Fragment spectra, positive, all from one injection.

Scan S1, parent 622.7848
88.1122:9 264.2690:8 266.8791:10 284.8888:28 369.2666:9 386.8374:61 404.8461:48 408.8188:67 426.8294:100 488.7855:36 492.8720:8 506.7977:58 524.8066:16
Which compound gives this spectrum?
Likely inorganic or metal-containing ion.

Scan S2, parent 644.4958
61.0508:9 89.0598:100[C4H9O2+] 91.1220:8 96.9611:9 133.0858:90[C6H13O3+] 152.9982:9 177.1123:39[C8H17O4+] 197.7785:10 259.2831:11 338.2880:10 448.9877:11 459.2808:33[C20H43O11+]
Which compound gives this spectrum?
Likely formula C32H66O11 ([M+NH4]+, ion C32H70NO11+). Class: Organooxygen compounds.
Possible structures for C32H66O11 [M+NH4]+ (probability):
  37% CCCCCCCCCCCCOCCOCCOCCOCCOCCOCCOCCOCCOCCOCCO
  6% CC(C)CC(C)CC(CC(C)C)OCCOCCOCCOCCOCCOCCOCCOCCOCCOCCO
  4% CCCCCCCCCCC(C)OCCOCCOCCOCCOCCOCCOCCOCCOCCOCCO (in silico)
  53% not listed

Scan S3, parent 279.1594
57.0704:3 149.0236:100[C8H5O3+] 180.9040:4
Identity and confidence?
Likely formula C16H22O4 ([M+H]+, ion C16H23O4+). Class: Benzene and substituted derivatives.
Possible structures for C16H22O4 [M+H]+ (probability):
  47% Dibutyl phthalate, CCCCOC(=O)c1ccccc1C(=O)OCCCC
  12% Octyl hydrogen phthalate, CCCCCCCCOC(=O)c1ccccc1C(=O)O
  6% Diisobutyl phthalate, CC(C)COC(=O)c1ccccc1C(=O)OCC(C)C
  5% Butyl isobutyl phthalate, CCCCOC(=O)c1ccccc1C(=O)OCC(C)C
  30% not listed

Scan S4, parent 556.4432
89.0598:86[C4H9O2+] 131.1338:7 133.0862:100[C6H13O3+] 177.1122:39[C8H17O4+] 250.7424:7 371.2275:48[C16H35O9+] 493.3452:8
What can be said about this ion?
Likely Octaethylene glycol monododecyl ether, CCCCCCCCCCCCOCCOCCOCCOCCOCCOCCOCCOCCO or a close isomer (C28H58O9, [M+NH4]+). Class: Organooxygen compounds.
Possible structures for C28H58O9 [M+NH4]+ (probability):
  75% Octaethylene glycol monododecyl ether, CCCCCCCCCCCCOCCOCCOCCOCCOCCOCCOCCOCCO
  25% not listed

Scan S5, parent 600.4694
85.8648:6 89.0598:67[C4H9O2+] 101.0607:6[C5H9O2+] 105.9249:7 133.0858:77[C6H13O3+] 143.1061:6[C8H15O2+] 177.1120:39[C8H17O4+] 252.2679:12[C17H34N+] 267.2264:6 284.8889:15 386.8364:44 404.8483:100 415.2537:30[C18H39O10+]
Which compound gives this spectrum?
Likely Polidocanol, CCCCCCCCCCCCOCCOCCOCCOCCOCCOCCOCCOCCOCCO or a close isomer (C30H62O10, [M+NH4]+). Class: Organooxygen compounds.
Possible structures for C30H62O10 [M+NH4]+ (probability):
  88% Polidocanol, CCCCCCCCCCCCOCCOCCOCCOCCOCCOCCOCCOCCOCCO
  12% not listed

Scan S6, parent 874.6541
101.9977:9 233.0935:9[C10H18O4P+] 252.9397:10 689.6448:100[C45H85O4+]
What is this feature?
Tentative composition C48H93NO10P+. Class: Glycerophospholipids.

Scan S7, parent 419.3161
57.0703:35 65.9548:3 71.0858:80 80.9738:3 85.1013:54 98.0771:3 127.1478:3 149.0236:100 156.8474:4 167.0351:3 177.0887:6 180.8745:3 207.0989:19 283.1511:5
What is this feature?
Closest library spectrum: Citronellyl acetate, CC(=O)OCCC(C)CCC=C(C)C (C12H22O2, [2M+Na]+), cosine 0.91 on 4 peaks; too weak to name it. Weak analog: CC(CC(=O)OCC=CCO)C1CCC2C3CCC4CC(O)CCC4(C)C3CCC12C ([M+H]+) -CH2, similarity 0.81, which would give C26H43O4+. Tentative formulas, best first: C26H43O4+ 0.85. Top candidate: [M+H]+ of C26H42O4. Assuming C26H43O4+: fragments: 149.0236 C8H5O3+, 85.1013 C6H13+, 71.0858 C5H11+, 57.0703 C4H9+.

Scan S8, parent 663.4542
57.9037:3 183.7897:3 237.2243:3 242.9642:4 266.2500:4 439.2022:21[C26H32O4P+] 495.2659:98[C30H40O4P+] 499.9805:4 551.3305:100[C34H48O4P+] 607.3940:47[C38H56O4P+] 663.4507:8[C42H64O4P+ precursor]
Annotation?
[M+H]+ of C42H63O4P, probably Tris(2,4-di-tert-butylphenyl)phosphate, CC(C)(C)c1ccc(OP(=O)(Oc2ccc(C(C)(C)C)cc2C(C)(C)C)Oc2ccc(C(C)(C)C)cc2C(C)(C)C)c(C(C)(C)C)c1. Class: Organic phosphoric acids and derivatives.
Possible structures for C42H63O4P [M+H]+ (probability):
  80% Tris(2,4-di-tert-butylphenyl)phosphate, CC(C)(C)c1ccc(OP(=O)(Oc2ccc(C(C)(C)C)cc2C(C)(C)C)Oc2ccc(C(C)(C)C)cc2C(C)(C)C)c(C(C)(C)C)c1
  4% tris(3,5-ditert-butylphenyl) phosphate, CC(C)(C)c1cc(OP(=O)(Oc2cc(C(C)(C)C)cc(C(C)(C)C)c2)Oc2cc(C(C)(C)C)cc(C(C)(C)C)c2)cc(C(C)(C)C)c1
  16% not listed

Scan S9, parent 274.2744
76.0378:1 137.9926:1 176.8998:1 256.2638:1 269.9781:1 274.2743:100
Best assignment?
The ion is C16H36NO2+.

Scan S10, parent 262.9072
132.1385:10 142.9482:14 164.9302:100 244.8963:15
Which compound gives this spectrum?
Likely inorganic or metal-containing ion.

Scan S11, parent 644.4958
55.9728:11 59.0493:15[C3H7O+] 89.0598:100[C4H9O2+] 102.0693:11 133.0863:97[C6H13O3+] 169.2146:13 177.1125:24[C8H17O4+] 459.2789:51[C20H43O11+] 510.2970:16
Annotation?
Likely formula C32H66O11 ([M+NH4]+, ion C32H70NO11+). Class: Organooxygen compounds.
Possible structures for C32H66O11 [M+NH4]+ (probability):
  37% CCCCCCCCCCCCOCCOCCOCCOCCOCCOCCOCCOCCOCCOCCO
  6% CC(C)CC(C)CC(CC(C)C)OCCOCCOCCOCCOCCOCCOCCOCCOCCOCCO
  4% CCCCCCCCCCC(C)OCCOCCOCCOCCOCCOCCOCCOCCOCCOCCO (in silico)
  53% not listed

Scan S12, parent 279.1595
57.0703:4[C4H9+] 149.0235:100[C8H5O3+] 180.9050:3
Annotation?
Tentatively Dibutyl phthalate, CCCCOC(=O)c1ccccc1C(=O)OCCCC or a related isomer (C16H22O4, [M+H]+). Class: Benzene and substituted derivatives.
Possible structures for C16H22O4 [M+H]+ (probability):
  41% Dibutyl phthalate, CCCCOC(=O)c1ccccc1C(=O)OCCCC
  7% Butyl isobutyl phthalate, CCCCOC(=O)c1ccccc1C(=O)OCC(C)C
  7% Octyl hydrogen phthalate, CCCCCCCCOC(=O)c1ccccc1C(=O)O
  4% Diisobutyl phthalate, CC(C)COC(=O)c1ccccc1C(=O)OCC(C)C
  41% not listed

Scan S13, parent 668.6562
51.8993:5 60.0447:5[C2H6NO+] 91.0736:5 95.8605:5 157.1264:5 197.7821:6 266.2857:10[C18H36N+] 284.2958:11[C18H38NO+] 352.0357:6 384.3808:7 526.6051:6 601.6210:6 616.8473:6 650.6449:100[C42H84NO3+]
Annotation?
Tentative composition C42H86NO4+. This ion alone may not settle the call.

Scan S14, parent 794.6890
132.1388:5[C7H18NO+] 252.2686:5[C17H34N+] 264.2687:100[C18H34N+] 287.2456:4 402.4234:4 554.4983:4 616.6318:4 794.6800:7[C48H92NO7+ precursor]
Best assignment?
Likely formula C48H93NO8 ([M+H-H2O]+, ion C48H92NO7+).

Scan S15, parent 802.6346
170.1123:9 172.7907:9 184.0740:45[C5H15NO4P+] 403.7350:9 487.4466:9 533.7376:10 578.8078:10 661.6124:100[C43H81O4+]
Identity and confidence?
Tentative composition C45H89NO8P+. Class: Glycerophospholipids.

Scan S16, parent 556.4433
70.0146:8 70.0881:9 87.8794:8 89.0599:88[C4H9O2+] 133.0862:100[C6H13O3+] 177.1123:59[C8H17O4+] 268.9085:9 286.2252:12 298.6988:10 371.2268:79[C16H35O9+] 541.8896:10
What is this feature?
Likely Octaethylene glycol monododecyl ether, CCCCCCCCCCCCOCCOCCOCCOCCOCCOCCOCCOCCO or a close isomer (C28H58O9, [M+NH4]+). Class: Organooxygen compounds.
Possible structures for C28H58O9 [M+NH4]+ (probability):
  74% Octaethylene glycol monododecyl ether, CCCCCCCCCCCCOCCOCCOCCOCCOCCOCCOCCOCCO
  26% not listed

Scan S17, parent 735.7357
83.0870:5 88.1121:100[C5H14N+] 121.9342:5 189.0151:5 190.1789:5 236.2490:6 693.3017:8 694.3997:6
Which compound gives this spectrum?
A weak lead: Cer 47:2;O2, C47H91NO3, [M+NH4]+.

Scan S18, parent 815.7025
184.0735:100[C5H15NO4P+]
Annotation?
Likely formula C47H95N2O6P ([M+H]+, ion C47H96N2O6P+).

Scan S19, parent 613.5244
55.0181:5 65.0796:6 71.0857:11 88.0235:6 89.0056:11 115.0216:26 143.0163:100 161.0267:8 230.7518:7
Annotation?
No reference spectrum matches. Tentative formulas, best first: C37H73O4S+ 0.10. Fragments with one fitting formula: 71.0857 C5H11+, 55.0181 C3H3O+.

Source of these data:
Sample origin: Homo sapiens
Acquired on: Thermo Q Exactive Orbitrap
Preparation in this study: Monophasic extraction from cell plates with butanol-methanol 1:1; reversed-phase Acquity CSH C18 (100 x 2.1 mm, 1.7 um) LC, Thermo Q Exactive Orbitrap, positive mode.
Run details: extract: butanol-methanol 1:1; material: prostate cancer cells; strain: 22Rv1; genotype: wild type control; chromatography: Reversed phase; Acquity CSH C18 (100 x 2.1mm, 1.7um)
Data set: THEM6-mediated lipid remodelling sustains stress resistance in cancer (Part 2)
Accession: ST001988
